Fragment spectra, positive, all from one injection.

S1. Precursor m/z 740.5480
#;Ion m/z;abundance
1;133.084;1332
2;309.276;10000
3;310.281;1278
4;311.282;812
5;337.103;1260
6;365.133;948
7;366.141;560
Tentative composition C38H78NO12+. A better scan would help confirm this. Confidence 0.79. It comes off at 8.8 min.
Peak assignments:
309.276 = C20H37O2+

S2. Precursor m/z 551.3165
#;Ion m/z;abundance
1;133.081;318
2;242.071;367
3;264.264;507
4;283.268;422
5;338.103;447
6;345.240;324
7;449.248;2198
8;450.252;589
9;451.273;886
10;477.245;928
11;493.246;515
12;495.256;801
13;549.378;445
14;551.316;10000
C28H48NaO9+; most likely C28H48O9 as [M+Na]+. No structure assigned. This ion alone may not settle the call. Confidence 0.80. It comes off at 8.7 min.
Peak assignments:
449.248 = C23H38NaO7+
477.245 = C24H38NaO8+ (loss of C4H10O)
495.256 = C24H40NaO9+ (loss of C4H8)
551.316 = C28H48NaO9+ (precursor)

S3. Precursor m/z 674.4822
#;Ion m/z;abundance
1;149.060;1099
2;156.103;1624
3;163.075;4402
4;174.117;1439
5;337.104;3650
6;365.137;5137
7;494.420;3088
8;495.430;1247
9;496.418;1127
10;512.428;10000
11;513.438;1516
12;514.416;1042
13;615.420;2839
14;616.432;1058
Likely the lipid HexCer 30:2;O4 (C36H67NO10, [M+H]+). It comes off at 8.4 min.

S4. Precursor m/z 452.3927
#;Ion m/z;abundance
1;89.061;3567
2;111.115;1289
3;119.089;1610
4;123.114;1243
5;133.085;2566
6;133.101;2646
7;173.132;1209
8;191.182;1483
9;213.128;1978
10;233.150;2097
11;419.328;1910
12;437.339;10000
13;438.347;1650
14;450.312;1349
Fragments with one fitting formula: 173.132 C13H17+, 133.101 C10H13+. No formula scored well. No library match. It comes off at 8.4 min.

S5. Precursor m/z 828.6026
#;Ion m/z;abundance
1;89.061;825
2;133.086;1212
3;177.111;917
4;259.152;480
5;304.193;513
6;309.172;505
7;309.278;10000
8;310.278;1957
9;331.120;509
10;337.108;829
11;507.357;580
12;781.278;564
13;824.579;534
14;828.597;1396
Tentatively CCCCCCCCC=CCCCCCCCC(=O)OCCOCCOCCOCCOCCOCCOCCOCCOCCOCCOCCOCCO or a related isomer (C42H82O14, [M+NH4]+). A better scan would help confirm this. Confidence 0.52. It comes off at 8.7 min.
Structure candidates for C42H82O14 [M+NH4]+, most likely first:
0.52 CCCCCCCCC=CCCCCCCCC(=O)OCCOCCOCCOCCOCCOCCOCCOCCOCCOCCOCCOCCO
0.04 CCCCCCCCC=CCCCCCCCC(=O)C(O)COCCOCCOCCOCCOCCOCCOCCOCCOCCOCCOCCO
0.44 none of these
Peak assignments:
133.086 = C6H13O3+
177.111 = C8H17O4+
309.278 = C20H37O2+
828.597 = C42H86NO14+ (precursor)

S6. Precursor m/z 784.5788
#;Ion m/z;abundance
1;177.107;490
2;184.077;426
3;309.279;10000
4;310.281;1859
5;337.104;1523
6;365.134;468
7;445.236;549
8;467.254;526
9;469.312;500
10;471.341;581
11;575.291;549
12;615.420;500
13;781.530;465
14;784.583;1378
C40H82NO13+; most likely C40H78O13 as [M+NH4]+. No structure assigned. A better scan would help confirm this. Confidence 0.75. It comes off at 8.7 min.
Structure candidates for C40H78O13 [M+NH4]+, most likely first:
0.13 CCCCCCCCC=CCCCCCCCC(=O)OCCOCCOCCOCCOCCOCCOCCOCCOCCOCCOCCO (in silico)
0.87 none of these
Peak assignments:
309.279 = C20H37O2+
784.583 = C40H82NO13+ (precursor)

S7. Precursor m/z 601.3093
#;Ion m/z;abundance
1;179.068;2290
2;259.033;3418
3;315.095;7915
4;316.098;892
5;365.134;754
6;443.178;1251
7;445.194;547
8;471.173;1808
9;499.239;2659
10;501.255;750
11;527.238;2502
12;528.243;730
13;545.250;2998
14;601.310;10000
C28H51NaO10P+; most likely C28H51O10P as [M+Na]+. No structure assigned. Confidence 0.84. It comes off at 8.5 min.
Peak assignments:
179.068 = C8H12NaO3+
259.033 = C8H13NaO6P+
315.095 = C12H21NaO6P+
443.178 = C19H33NaO8P+
445.194 = C19H35NaO8P+
471.173 = C20H33NaO9P+
499.239 = C23H41NaO8P+
527.238 = C24H41NaO9P+ (loss of C4H10O)
545.250 = C24H43NaO10P+ (loss of C4H8)
601.310 = C28H51NaO10P+ (precursor)

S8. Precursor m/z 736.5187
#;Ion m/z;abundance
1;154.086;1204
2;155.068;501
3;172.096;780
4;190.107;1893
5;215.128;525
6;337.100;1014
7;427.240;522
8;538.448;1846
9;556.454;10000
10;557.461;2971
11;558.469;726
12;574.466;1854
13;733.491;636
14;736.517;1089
C38H74NO12+; most likely C38H73NO12 as [M+H]+. No structure assigned. Confidence 0.77. It comes off at 8.6 min.
Structure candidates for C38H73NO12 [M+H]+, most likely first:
0.13 CCCCCCCCCCCCCCCCCCCCCCC(O)C(=O)NC(COC1OC(CO)C(O)C(O)C1O)C(O)C(O)CCCC(=O)O (in silico)
0.87 none of these
Peak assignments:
154.086 = C8H12NO2+
172.096 = C8H14NO3+
190.107 = C8H16NO4+
215.128 = C11H19O4+
556.454 = C32H62NO6+
558.469 = C32H64NO6+
574.466 = C32H64NO7+
736.517 = C38H74NO12+ (precursor)

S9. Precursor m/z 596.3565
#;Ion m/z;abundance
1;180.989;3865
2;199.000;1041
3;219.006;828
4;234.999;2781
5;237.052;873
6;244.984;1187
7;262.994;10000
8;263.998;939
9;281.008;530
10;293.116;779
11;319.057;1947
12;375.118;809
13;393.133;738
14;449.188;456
Tentative composition C28H55NO10P+. Confidence 0.64. It comes off at 8.6 min.
Peak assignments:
180.989 = C4H6O6P+
199.000 = C4H8O7P+
219.006 = C7H8O6P+
234.999 = C7H8O7P+
237.052 = C8H14O6P+
244.984 = C8H6O7P+
262.994 = C8H8O8P+
319.057 = C12H16O8P+

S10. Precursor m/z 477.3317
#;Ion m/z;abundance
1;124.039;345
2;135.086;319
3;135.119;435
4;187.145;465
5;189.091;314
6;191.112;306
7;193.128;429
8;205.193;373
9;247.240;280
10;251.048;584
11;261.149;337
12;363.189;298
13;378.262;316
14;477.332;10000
Tentative composition C30H46NaO3+. It comes off at 8.5 min.

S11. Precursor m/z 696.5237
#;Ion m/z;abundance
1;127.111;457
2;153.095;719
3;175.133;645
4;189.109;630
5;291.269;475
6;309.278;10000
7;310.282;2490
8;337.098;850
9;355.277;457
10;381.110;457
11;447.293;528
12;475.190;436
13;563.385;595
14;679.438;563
Tentative composition C36H74NO11+. Confidence 0.57. It comes off at 8.8 min.
Structure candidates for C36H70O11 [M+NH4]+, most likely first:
0.20 CCCCCCCCC=CCCCCCCCC(=O)OCCOCCOCCOCCOCCOCCOCCOCCOCCO
0.80 none of these
Peak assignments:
127.111 = C8H15O+
175.133 = C9H19O3+
309.278 = C20H37O2+

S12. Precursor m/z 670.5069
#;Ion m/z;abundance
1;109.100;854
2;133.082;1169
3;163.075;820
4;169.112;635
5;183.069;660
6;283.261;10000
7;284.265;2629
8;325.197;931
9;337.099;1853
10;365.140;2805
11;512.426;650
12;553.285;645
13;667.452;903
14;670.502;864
Tentatively CCCCCCCCCCCCCCCC(=O)OCCOCCOCCOCCOCCOCCOCCOCCOCCO or a related isomer (C34H68O11, [M+NH4]+). Likely class: Fatty Acyls. A better scan would help confirm this. Confidence 0.65. It comes off at 8.7 min.
Structure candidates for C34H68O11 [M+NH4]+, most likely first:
0.65 CCCCCCCCCCCCCCCC(=O)OCCOCCOCCOCCOCCOCCOCCOCCOCCO
0.35 none of these
Peak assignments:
109.100 = C8H13+
163.075 = C10H11O2+
283.261 = C18H35O2+
670.502 = C34H72NO11+ (precursor)

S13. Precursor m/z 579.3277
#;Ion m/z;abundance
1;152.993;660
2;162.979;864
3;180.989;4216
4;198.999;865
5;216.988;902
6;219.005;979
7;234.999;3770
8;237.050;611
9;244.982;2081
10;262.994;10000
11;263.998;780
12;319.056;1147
Tentative composition C28H52O10P+. Confidence 0.67. It comes off at 8.5 min.
Peak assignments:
162.979 = C4H4O5P+
180.989 = C4H6O6P+
198.999 = C4H8O7P+
216.988 = C7H6O6P+
219.005 = C7H8O6P+
234.999 = C7H8O7P+
262.994 = C8H8O8P+

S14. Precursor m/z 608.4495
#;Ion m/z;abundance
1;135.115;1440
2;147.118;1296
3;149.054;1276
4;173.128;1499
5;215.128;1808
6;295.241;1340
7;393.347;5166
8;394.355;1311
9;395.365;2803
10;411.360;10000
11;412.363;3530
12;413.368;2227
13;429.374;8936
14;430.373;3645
Tentative composition C35H62NO7+. A better scan would help confirm this. It comes off at 8.6 min.

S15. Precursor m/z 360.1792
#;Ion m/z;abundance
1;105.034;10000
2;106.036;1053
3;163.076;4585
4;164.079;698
[M+NH4]+ of C20H22O5; probably Di(propylene glycol) dibenzoate, CC(COCC(C)OC(=O)c1ccccc1)OC(=O)c1ccccc1 or a near isomer. Likely class: Benzene and substituted derivatives. Confidence 0.81. It comes off at 8.8 min.
Structure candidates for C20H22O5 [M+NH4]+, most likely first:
0.31 Di(propylene glycol) dibenzoate, CC(COCC(C)OC(=O)c1ccccc1)OC(=O)c1ccccc1
0.14 2-(2-benzoyloxypropoxy)propyl benzoate, CC(COC(=O)c1ccccc1)OCC(C)OC(=O)c1ccccc1
0.06 2-(1-benzoyloxypropan-2-yloxy)propyl benzoate, CC(COC(=O)c1ccccc1)OC(C)COC(=O)c1ccccc1
0.04 3-(3-benzoyloxypropoxy)propyl benzoate, O=C(OCCCOCCCOC(=O)c1ccccc1)c1ccccc1
0.45 none of these
Peak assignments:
105.034 = C7H5O+
163.076 = C10H11O2+

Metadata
Species: Homo sapiens
Acquired on: maXis
Study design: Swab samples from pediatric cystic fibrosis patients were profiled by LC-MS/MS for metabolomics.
Method: maXis LC-MS/MS
Clinical group: pediatric cystic fibrosis
Study: Pediatric CF samples
